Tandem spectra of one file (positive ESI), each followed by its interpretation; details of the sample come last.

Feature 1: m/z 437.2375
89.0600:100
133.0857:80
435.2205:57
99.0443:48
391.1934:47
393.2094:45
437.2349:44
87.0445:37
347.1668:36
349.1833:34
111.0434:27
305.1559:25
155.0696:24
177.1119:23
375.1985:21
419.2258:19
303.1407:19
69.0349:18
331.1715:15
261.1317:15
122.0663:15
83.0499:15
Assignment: Precursor loses H2O to 419.2258. By mass alone: 89.0600 C4H9O2+, 87.0445 C4H7O2+, 83.0499 C5H7O+. Formula candidates: C18H38NaO10+, score 0.23; C24H37O5S+, score 0.22. Eluted at 4.3 min.

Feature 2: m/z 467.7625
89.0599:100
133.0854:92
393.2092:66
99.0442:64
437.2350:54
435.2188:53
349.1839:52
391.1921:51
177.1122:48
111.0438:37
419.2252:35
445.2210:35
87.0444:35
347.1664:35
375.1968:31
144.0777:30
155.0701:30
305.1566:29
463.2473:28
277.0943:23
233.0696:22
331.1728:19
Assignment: By mass alone: 89.0599 C4H9O2+, 87.0444 C4H7O2+. Eluted at 4.3 min.

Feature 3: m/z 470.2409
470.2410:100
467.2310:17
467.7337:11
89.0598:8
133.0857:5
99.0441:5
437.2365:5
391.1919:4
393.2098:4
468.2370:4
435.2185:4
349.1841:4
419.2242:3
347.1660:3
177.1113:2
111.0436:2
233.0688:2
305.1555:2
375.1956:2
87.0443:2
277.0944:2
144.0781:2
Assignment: By mass alone: 89.0598 C4H9O2+, 87.0443 C4H7O2+. Eluted at 4.4 min.

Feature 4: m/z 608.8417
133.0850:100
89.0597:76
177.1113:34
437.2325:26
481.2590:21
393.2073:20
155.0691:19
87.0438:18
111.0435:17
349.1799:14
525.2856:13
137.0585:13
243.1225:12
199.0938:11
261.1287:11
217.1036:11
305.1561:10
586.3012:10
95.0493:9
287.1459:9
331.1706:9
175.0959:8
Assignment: By mass alone: 89.0597 C4H9O2+, 87.0438 C4H7O2+. Eluted at 4.4 min.

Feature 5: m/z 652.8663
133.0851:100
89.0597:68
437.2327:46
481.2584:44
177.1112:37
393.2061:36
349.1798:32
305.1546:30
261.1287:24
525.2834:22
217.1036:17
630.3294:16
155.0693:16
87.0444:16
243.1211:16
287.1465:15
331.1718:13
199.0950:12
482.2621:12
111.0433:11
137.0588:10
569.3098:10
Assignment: By mass alone: 89.0597 C4H9O2+, 87.0444 C4H7O2+. Eluted at 4.5 min.

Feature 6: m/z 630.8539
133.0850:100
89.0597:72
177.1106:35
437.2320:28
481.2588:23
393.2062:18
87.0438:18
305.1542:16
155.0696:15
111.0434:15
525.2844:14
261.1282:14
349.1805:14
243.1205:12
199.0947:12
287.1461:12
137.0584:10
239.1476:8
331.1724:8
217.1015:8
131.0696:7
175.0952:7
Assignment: By mass alone: 89.0597 C4H9O2+, 87.0438 C4H7O2+. Eluted at 4.5 min.

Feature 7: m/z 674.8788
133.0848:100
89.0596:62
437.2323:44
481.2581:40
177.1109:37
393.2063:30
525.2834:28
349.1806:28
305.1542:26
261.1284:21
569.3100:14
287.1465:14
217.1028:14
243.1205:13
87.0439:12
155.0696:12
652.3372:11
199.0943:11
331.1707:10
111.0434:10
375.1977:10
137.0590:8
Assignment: By mass alone: 89.0596 C4H9O2+, 87.0439 C4H7O2+. Eluted at 4.5 min.

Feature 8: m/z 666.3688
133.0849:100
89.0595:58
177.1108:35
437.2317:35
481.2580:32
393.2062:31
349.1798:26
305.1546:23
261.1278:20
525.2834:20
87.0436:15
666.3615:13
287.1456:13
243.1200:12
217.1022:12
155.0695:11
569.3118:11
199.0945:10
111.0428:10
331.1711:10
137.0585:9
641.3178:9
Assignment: By mass alone: 89.0595 C4H9O2+, 87.0436 C4H7O2+. Eluted at 4.5 min.

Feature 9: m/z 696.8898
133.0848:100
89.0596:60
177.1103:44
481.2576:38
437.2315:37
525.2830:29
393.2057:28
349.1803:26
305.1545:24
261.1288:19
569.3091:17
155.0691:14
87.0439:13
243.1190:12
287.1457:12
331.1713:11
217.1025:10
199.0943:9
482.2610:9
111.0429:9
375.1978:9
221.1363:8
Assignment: By mass alone: 89.0596 C4H9O2+, 87.0439 C4H7O2+. Eluted at 4.5 min.

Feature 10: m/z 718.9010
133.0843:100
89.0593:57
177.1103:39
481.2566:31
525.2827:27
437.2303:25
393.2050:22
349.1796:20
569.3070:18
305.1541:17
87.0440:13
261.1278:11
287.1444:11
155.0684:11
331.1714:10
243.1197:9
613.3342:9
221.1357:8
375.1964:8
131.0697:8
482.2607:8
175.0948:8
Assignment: By mass alone: 89.0593 C4H9O2+, 87.0440 C4H7O2+. Eluted at 4.6 min.

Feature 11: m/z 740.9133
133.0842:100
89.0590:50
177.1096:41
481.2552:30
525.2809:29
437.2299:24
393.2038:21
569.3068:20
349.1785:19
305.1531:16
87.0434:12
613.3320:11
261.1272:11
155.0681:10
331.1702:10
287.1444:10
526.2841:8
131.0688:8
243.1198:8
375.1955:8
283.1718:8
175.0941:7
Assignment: By mass alone: 89.0590 C4H9O2+, 87.0434 C4H7O2+. Eluted at 4.6 min.

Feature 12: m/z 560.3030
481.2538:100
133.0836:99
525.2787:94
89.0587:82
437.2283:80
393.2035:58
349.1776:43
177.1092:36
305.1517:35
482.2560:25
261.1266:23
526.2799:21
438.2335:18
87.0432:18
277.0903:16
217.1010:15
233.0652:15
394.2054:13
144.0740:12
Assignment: By mass alone: 89.0587 C4H9O2+, 87.0432 C4H7O2+. Eluted at 4.7 min.

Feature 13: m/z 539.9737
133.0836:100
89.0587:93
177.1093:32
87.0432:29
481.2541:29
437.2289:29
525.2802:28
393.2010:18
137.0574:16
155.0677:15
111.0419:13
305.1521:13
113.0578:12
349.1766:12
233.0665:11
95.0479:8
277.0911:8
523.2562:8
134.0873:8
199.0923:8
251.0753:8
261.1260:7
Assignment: By mass alone: 87.0432 C4H7O2+. Eluted at 4.7 min.

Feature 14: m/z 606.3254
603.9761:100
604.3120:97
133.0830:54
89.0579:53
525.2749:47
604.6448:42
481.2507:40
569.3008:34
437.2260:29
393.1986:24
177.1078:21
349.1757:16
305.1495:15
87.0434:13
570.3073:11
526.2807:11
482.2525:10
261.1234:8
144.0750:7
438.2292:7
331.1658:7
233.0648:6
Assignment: Precursor loses 2 H2O to 570.3073. By mass alone: 87.0434 C4H7O2+. Eluted at 4.8 min.

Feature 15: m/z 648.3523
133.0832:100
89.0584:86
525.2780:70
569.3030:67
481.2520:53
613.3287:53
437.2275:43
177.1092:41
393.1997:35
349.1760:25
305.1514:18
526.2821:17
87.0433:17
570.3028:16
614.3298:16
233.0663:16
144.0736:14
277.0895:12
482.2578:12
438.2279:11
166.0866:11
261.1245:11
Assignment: Precursor loses C6H6 to 570.3028. By mass alone: 87.0433 C4H7O2+. Eluted at 4.8 min.

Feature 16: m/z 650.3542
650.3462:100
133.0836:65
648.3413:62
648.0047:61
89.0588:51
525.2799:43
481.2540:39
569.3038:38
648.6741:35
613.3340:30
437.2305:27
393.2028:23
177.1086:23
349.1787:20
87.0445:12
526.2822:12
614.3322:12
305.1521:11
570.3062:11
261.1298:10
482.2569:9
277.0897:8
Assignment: Precursor loses 2 H2O to 614.3322. By mass alone: 89.0588 C4H9O2+, 87.0445 C4H7O2+. Eluted at 4.9 min.

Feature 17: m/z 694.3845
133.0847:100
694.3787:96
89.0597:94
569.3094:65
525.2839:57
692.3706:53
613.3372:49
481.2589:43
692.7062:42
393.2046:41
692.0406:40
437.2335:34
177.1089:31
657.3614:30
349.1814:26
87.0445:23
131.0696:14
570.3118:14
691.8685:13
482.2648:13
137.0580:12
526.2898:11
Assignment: By mass alone: 89.0597 C4H9O2+, 87.0445 C4H7O2+. Eluted at 4.9 min.

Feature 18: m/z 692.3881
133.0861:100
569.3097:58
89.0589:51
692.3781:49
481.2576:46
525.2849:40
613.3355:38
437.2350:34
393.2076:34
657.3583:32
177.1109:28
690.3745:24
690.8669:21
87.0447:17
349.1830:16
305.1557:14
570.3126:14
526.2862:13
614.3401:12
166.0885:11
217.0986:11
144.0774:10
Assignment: By mass alone: 89.0589 C4H9O2+, 87.0447 C4H7O2+. Eluted at 4.9 min.

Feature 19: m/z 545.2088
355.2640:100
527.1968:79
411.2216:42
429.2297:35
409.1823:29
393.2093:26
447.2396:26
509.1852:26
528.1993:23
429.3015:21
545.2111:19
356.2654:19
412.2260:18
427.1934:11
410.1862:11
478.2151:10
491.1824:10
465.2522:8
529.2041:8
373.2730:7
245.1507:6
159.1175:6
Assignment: Precursor loses H2O to 527.1968. By mass alone: 159.1175 C12H15+. Eluted at 5.1 min.

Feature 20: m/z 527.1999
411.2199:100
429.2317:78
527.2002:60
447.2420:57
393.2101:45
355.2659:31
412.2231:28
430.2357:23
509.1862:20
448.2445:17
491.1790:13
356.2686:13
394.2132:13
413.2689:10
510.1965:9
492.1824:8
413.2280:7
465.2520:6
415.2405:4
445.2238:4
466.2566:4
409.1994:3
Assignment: Precursor loses 2 H2O to 491.1790, SO3 to 447.2420. Eluted at 5.2 min.

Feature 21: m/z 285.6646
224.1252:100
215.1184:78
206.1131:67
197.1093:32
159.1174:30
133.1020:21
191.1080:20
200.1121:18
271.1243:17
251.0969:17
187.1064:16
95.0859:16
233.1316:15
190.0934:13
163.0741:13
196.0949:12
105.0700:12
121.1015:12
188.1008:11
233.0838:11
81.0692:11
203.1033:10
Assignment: No confident match or formula. Eluted at 5.3 min.

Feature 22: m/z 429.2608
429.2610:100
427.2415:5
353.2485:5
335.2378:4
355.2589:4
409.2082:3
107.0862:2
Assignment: The ion is C24H38NaO5+. Likely class: Steroids and steroid derivatives. Eluted at 5.4 min.
Peak formulas, by exact mass: 107.0862: C8H11+; 335.2378: C24H31O+ (loss of H7NaO4); 353.2485: C24H33O2+ (loss of H5NaO3); 355.2589: C22H36NaO2+ (loss of C2H2O3); 429.2610: precursor

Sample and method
Source: Mus musculus
Acquired on: maXis
Study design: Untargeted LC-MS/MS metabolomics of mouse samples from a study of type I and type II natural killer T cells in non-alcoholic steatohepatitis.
Preparation in this study: C18 reversed-phase UHPLC, Bruker maXis Impact QTOF, positive polarity LC-MS/MS.
Method: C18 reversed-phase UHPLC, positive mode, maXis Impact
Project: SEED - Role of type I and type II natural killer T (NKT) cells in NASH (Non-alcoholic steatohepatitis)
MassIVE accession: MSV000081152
